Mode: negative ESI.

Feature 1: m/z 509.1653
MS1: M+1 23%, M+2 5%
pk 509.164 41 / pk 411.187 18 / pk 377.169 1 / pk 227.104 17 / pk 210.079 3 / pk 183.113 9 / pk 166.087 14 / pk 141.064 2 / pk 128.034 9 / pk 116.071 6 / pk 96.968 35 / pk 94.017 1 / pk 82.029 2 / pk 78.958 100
Losses from the precursor: H3PO4 to 411.187. Low-mass fragments fit 128.034 C5H6NO3-, 116.071 C5H10NO2-. RT = 2.5 min Energy setting: 40.

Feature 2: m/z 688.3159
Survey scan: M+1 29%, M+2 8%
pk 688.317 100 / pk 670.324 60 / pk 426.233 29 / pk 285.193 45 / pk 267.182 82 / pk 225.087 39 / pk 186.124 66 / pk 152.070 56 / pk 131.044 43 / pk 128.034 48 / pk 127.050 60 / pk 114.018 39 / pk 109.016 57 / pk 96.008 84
Low-mass fragments fit 128.034 C5H6NO3-, 114.018 C4H4NO3-. RT = 2.5 min Energy setting: 40.

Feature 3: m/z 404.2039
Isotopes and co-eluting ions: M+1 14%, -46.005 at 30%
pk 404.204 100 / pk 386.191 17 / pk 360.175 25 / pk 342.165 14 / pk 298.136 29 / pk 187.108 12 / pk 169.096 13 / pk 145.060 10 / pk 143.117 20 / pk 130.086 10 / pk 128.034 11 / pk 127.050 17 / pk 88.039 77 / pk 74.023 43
Tentative composition C17H30N3O8-. This ion alone may not settle the call. RT = 2.5 min Energy setting: 40.
Peaks: 404.204 C17H30N3O8- (precursor) | 386.191 C17H28N3O7- | 360.175 C15H26N3O7- | 342.165 C15H24N3O6- | 187.108 C8H15N2O3- | 169.096 C8H13N2O2- | 145.060 C5H9N2O3- | 143.117 C7H15N2O- | 130.086 C6H12NO2- | 128.034 C5H6NO3- | 127.050 C5H7N2O2- | 88.039 C3H6NO2- | 74.023 C2H4NO2-

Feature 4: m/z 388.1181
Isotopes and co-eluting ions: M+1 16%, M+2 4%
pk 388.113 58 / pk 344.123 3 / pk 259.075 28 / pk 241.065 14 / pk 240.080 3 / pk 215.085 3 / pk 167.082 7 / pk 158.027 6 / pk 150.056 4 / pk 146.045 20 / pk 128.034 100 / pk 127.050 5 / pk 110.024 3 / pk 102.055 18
Tentative composition C15H22N3O7S-. RT = 2.5 min Energy setting: 40.
Peaks: 388.113 C15H22N3O7S- (precursor) | 259.075 C10H15N2O4S- | 241.065 C10H13N2O3S- | 167.082 C8H11N2O2- | 158.027 C6H8NO2S- | 146.045 C5H8NO4- | 128.034 C5H6NO3- | 127.050 C5H7N2O2- | 102.055 C4H8NO2-

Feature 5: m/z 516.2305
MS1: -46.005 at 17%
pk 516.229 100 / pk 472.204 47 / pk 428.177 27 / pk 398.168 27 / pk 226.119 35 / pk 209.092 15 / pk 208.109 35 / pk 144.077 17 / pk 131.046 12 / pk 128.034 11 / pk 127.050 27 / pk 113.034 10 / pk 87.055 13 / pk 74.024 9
Low-mass fragments fit 128.034 C5H6NO3-, 113.034 C4H5N2O2-, 87.055 C3H7N2O-, 74.024 C2H4NO2-. RT = 2.6 min Energy setting: 40.

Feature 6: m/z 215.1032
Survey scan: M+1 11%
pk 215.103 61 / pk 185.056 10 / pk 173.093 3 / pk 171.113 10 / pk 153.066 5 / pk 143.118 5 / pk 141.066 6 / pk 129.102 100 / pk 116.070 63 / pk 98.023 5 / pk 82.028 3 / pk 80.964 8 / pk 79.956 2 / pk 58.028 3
Tentatively 2-[(2-acetamidoacetyl)amino]-3-methylbutanoic acid, CC(=O)NCC(=O)NC(C(=O)O)C(C)C or a related isomer (C9H16N2O4, [M-H]-). Class: Carboxylic acids and derivatives. RT = 2.6 min Energy setting: 40.
Peaks: 215.103 C9H15N2O4- (precursor) | 185.056 C7H9N2O4- | 171.113 C8H15N2O2- | 153.066 C7H9N2O2- | 143.118 C7H15N2O- | 141.066 C6H9N2O2- | 129.102 C6H13N2O- | 116.070 C5H10NO2- | 98.023 C4H4NO2-
Chance of each structure for C9H16N2O4 [M-H]-: 2-[(2-acetamidoacetyl)amino]-3-methylbutanoic acid, CC(=O)NCC(=O)NC(C(=O)O)C(C)C, p=0.67 | not listed, p=0.33

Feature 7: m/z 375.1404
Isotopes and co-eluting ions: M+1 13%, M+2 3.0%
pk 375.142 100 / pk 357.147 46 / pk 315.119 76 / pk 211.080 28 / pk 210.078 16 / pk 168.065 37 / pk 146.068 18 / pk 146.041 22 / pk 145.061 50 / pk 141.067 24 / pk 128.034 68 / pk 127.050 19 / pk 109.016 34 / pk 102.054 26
Losses from the precursor: C2H4O2 to 315.119. Low-mass fragments fit 128.034 C5H6NO3-, 102.054 C4H8NO2-. Formula candidates: C15H23N2O9- 0.42. RT = 2.6 min Energy setting: 40.

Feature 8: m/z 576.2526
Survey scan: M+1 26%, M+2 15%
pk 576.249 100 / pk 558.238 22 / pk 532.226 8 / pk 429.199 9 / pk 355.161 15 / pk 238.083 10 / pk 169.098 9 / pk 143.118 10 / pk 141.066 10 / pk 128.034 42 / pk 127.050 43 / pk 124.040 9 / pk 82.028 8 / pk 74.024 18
Losses from the precursor: H2O to 558.238. Low-mass fragments fit 128.034 C5H6NO3-, 74.024 C2H4NO2-. Formula candidates: C28H38N3O10- 0.09; C32H38N3O5S- 0.09. RT = 2.6 min Energy setting: 40.

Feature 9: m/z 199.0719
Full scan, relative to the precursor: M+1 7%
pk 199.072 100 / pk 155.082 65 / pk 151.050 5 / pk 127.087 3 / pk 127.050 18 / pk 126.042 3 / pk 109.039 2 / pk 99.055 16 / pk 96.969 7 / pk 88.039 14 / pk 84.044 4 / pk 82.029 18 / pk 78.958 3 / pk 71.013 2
Tentatively 2-[[(2S)-5-oxopyrrolidine-2-carbonyl]amino]propanoic acid, CC(NC(=O)C1CCC(=O)N1)C(=O)O or a related isomer (C8H12N2O4, [M-H]-). RT = 2.6 min Energy setting: 40.
Peaks: 199.072 C8H11N2O4- (precursor) | 155.082 C7H11N2O2- | 151.050 C7H7N2O2- | 127.087 C6H11N2O- | 127.050 C5H7N2O2- | 99.055 C4H7N2O- | 88.039 C3H6NO2- | 84.044 C4H6NO- | 82.029 C4H4NO-
Chance of each structure for C8H12N2O4 [M-H]-: 2-[[(2S)-5-oxopyrrolidine-2-carbonyl]amino]propanoic acid, CC(NC(=O)C1CCC(=O)N1)C(=O)O, p=0.54 | CC(NC1=NC(C(=O)O)CC1)C(=O)O, p=0.03 | not listed, p=0.43

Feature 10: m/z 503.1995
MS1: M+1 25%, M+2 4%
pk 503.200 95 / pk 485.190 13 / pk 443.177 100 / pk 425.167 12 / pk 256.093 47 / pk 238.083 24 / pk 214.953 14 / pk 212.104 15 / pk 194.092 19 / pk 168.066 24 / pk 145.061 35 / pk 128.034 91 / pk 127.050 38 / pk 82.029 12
Losses from the precursor: C2H4O2 to 443.177. Low-mass fragments fit 128.034 C5H6NO3-. RT = 2.6 min Energy setting: 40.

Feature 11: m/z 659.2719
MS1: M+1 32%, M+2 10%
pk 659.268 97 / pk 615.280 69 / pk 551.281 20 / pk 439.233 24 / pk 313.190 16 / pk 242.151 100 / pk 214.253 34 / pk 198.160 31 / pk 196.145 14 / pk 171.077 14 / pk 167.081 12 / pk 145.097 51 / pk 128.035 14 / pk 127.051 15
Losses from the precursor: CO2 to 615.280. RT = 2.6 min Energy setting: 40.

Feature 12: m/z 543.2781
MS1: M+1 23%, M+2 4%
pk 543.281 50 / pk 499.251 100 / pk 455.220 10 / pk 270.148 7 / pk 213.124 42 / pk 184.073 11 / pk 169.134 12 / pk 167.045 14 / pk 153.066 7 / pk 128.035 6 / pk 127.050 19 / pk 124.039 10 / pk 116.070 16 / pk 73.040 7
Low-mass fragments fit 169.134 C9H17N2O-, 116.070 C5H10NO2-, 73.040 C2H5N2O-. RT = 2.6 min Energy setting: 40.

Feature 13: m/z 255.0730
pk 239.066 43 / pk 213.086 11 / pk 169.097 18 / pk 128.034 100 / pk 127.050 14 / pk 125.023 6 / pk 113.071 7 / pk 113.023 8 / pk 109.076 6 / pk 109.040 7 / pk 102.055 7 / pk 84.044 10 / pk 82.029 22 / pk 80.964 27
Low-mass fragments fit 128.034 C5H6NO3-, 113.071 C5H9N2O-, 113.023 C5H5O3-, 102.055 C4H8NO2-, 82.029 C4H4NO-. RT = 2.6 min Energy setting: 40.

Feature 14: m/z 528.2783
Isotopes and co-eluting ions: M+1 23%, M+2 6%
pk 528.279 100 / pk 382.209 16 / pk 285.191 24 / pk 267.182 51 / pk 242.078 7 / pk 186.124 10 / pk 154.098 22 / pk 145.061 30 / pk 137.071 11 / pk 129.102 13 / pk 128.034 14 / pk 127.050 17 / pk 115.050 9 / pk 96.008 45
Formula candidates: C21H42N3O12- 0.14. RT = 2.6 min Energy setting: 40.

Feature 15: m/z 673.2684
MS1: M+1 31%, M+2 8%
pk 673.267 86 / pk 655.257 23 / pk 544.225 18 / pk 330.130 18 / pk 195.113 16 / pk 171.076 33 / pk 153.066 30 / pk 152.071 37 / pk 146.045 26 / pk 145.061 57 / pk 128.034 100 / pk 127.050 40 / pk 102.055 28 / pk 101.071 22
Losses from the precursor: H2O to 655.257, C5H7NO3 to 544.225. Low-mass fragments fit 128.034 C5H6NO3-, 102.055 C4H8NO2-, 101.071 C4H9N2O-. RT = 2.6 min Energy setting: 40.
